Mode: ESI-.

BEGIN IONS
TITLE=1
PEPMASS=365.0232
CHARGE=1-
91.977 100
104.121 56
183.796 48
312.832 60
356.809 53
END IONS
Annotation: Likely inorganic or metal-containing ion. Retention 102 s. Collision energy 27.5.

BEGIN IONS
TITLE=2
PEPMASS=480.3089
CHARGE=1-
72.021 2
91.974 4
100.126 2
224.071 7
255.206 3
255.233 100 C16H31O2-
255.261 3
283.266 8 C18H35O2-
480.313 7 C23H47NO7P- (precursor)
END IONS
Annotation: Ion C23H47NO7P-, likely [M-H]- of C23H48NO7P; structure open. Class: Glycerophospholipids. Retention 230 s. Collision energy 27.5.
Chance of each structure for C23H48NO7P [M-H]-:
CCCCCCCCCCCCCCCC(=O)OCC(O)COP(=O)(O)OCCN(C)C 30%
none of these 70%

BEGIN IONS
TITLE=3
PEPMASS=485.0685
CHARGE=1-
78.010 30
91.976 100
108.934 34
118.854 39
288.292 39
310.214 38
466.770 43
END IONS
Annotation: Likely inorganic or metal-containing ion. Retention 232 s. Collision energy 27.5.

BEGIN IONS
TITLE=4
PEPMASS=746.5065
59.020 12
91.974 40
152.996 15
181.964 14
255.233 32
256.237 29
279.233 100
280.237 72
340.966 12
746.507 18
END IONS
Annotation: Best ion formula, uncertain: C40H74O10P-. What was isolated is the M+1 isotope of that ion. Retention 513 s. Collision energy 27.5.

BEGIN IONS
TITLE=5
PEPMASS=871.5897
78.959 7 O3P-
89.025 100
91.974 17
96.972 5
152.997 18
188.945 5
197.837 4
223.002 9
241.012 51
256.237 5
259.244 14 C19H31-
269.222 5 C13H30N2NaO2-
269.249 72 C17H33O2-
303.233 83
304.238 5
405.242 24
433.448 5
567.294 20
569.068 5
END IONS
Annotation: Best ion formula, uncertain: C48H85N2NaO8P-. This ion alone may not settle the call. The spectrum may be mixed. Retention 526 s. Collision energy 27.5.

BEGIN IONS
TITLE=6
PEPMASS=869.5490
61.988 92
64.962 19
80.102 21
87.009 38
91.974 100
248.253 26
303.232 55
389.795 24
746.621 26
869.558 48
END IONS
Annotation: Best ion formula, uncertain: C47H82O12P-. This scan alone may not settle the call. Retention 537 s. Collision energy 27.5.

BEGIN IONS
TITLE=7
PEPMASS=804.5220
78.959 1
91.977 7
168.044 4
169.048 1
190.204 1
224.070 3
225.074 1
255.233 38 C16H31O2-
256.237 36
257.239 10
279.233 96 C18H31O2-
280.236 100
281.239 40
283.243 2
327.233 3
480.309 2
481.315 4
482.317 3
744.548 9
END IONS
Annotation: Best ion formula, uncertain: C45H75NO9P-. This ion alone may not settle the call. The spectrum may be mixed. Retention 552 s. Collision energy 27.5.

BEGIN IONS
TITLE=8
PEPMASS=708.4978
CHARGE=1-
91.973 70
135.008 26
230.762 26
246.846 23
303.233 100 C20H31O2-
323.690 22
404.261 26 C20H39NO5P-
END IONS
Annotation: Best ion formula, uncertain: C40H71NO7P-. Class: Glycerophospholipids. Retention 556 s. Collision energy 27.5.

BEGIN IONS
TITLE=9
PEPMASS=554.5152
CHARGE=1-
63.908 8
91.975 37
98.095 9
254.250 24 C16H32NO-
255.233 60 C16H31O2-
267.233 60 C17H31O2-
280.264 13 C18H34NO-
296.259 20 C18H34NO2-
298.276 100 C18H36NO2-
310.276 79 C19H36NO2-
464.287 11
518.497 17 C34H64NO2- (loss of 2 H2O)
536.506 10 C34H66NO3- (loss of H2O)
554.515 48 C34H68NO4- (precursor)
END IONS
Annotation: Tentatively the lipid Cer 34:0;O3 (C34H69NO4, [M-H]-). Retention 563 s. Collision energy 27.5.

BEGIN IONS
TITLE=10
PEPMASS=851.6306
78.960 13 O3P-
87.961 6
91.974 8
105.969 5 CHNO3P-
133.862 5
168.044 58 C4H11NO4P-
240.065 5 C7H15NO6P-
255.236 8
274.760 5
306.673 5
667.804 5
791.606 100 C46H84N2O6P- (loss of C2H4O2)
END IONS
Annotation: Tentatively the lipid SM 42:5;O2 (C47H87N2O6P, [M+HCOO]-). Retention 584 s. Collision energy 27.5.

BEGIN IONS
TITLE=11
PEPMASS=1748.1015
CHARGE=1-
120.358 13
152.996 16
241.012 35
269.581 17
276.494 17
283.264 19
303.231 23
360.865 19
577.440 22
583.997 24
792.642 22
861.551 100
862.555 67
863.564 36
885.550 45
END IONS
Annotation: Best ion formula, uncertain: C92H165O26P2-. This ion alone may not settle the call. Much of the strong signal is not assigned to this ion. Retention 593 s. Collision energy 27.5.

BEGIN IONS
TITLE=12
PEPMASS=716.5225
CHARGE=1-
91.971 6
91.978 12
194.895 4
255.233 40 C16H31O2-
281.248 100 C18H33O2-
END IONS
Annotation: Ion C39H75NO8P-, likely [M-H]- of C39H76NO8P; structure open. Retention 668 s. Collision energy 27.5.

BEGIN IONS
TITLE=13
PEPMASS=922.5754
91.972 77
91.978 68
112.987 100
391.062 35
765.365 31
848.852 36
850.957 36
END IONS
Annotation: Best ion formula, uncertain: C48H86NNaO12P-. This ion alone may not settle the call. Retention 668 s. Collision energy 27.5.

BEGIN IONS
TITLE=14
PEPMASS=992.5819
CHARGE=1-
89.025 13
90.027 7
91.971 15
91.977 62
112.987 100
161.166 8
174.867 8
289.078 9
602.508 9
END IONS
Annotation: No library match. No confident formula. Small ions: 161.166 C8H21N2O-, 89.025 C3H5O3-. Retention 705 s. Collision energy 27.5.

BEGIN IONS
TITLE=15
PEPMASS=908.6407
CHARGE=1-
91.975 100
207.082 17 C15H11O-
220.937 18 C4NO8P-•
281.248 76 C18H33O2-
359.296 89 C24H39O2-
874.622 23
END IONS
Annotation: Tentatively the lipid PC 42:5 (C50H90NO8P, [M+HCOO]-). Retention 724 s. Collision energy 27.5.

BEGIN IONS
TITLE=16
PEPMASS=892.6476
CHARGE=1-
91.974 27
197.808 7
200.987 7
259.242 9
303.233 100
426.333 7
546.395 13 C31H55NaO6-•
640.287 7
794.423 7
832.621 8
END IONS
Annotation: Best ion formula, uncertain: C49H91NNaO11-. This ion alone may not settle the call. Retention 756 s. Collision energy 27.5.

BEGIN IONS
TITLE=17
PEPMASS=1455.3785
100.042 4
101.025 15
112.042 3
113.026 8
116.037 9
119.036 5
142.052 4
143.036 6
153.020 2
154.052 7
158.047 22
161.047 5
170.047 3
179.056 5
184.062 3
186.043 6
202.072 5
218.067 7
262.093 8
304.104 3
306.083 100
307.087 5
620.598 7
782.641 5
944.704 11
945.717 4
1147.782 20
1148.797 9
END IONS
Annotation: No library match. No confident formula. Small ions: 113.026 C5H5O3-, 101.025 C4H5O3-. Retention 768 s. Collision energy 27.5.

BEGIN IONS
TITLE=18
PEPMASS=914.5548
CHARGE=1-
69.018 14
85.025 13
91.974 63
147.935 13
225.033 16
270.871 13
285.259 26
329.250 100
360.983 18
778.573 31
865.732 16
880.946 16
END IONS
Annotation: Best ion formula, uncertain: C51H81NO11P-. Retention 824 s. Collision energy 27.5.

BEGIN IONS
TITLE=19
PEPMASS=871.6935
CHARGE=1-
78.959 12 O3P-
83.111 5
91.977 52
100.074 6
168.044 40 C4H11NO4P-
279.233 21 C18H31O2-
280.237 17
326.918 7
444.845 7
615.104 8
707.289 8
797.655 100 C46H90N2O6P- (loss of C3H6O2)
END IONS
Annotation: Probably SM 42:2;O2, C47H93N2O6P, as [M+CH3COO]-. Retention 896 s. Collision energy 27.5.

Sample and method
Organism: Mus musculus
Instrument: Thermo Q Exactive Orbitrap
Sample: treatment: vehicle; medium: high-fat diet; material: blood plasma; diet: HFD; chromatography: Reversed phase; Thermo Acclaim C30 (150 x 2.1mm,3um); sample source: Plasma
Title: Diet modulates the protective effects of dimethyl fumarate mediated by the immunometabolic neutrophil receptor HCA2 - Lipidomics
